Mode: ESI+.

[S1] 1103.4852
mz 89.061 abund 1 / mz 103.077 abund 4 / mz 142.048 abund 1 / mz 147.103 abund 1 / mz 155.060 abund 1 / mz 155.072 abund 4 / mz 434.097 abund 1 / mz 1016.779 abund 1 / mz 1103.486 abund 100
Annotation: Best ion formula, uncertain: C52H79O25+. This scan alone may not settle the call. tR 6.2 min.
Ranked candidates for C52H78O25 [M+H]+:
  COCC1OC(OC2C(COCc3ccccc3)OC(C)C(OC)C2OC)C(OC)C(OC)C1OC1OC(CO)C(OC2OC(CO)C(OC3OC4COC(c5ccccc5)OC4C(O)C3O)C(O)C2O)C(OC)C1OC 11%
  not listed 89%

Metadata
Sample origin: Homo sapiens
Mass spectrometer: Q Exactive
Preparation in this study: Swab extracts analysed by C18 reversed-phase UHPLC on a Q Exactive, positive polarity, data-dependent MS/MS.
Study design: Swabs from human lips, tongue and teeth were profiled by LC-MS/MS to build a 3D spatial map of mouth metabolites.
Method: C18 RP-UHPLC, Q Exactive, positive mode
Material: mouth swab
Dataset: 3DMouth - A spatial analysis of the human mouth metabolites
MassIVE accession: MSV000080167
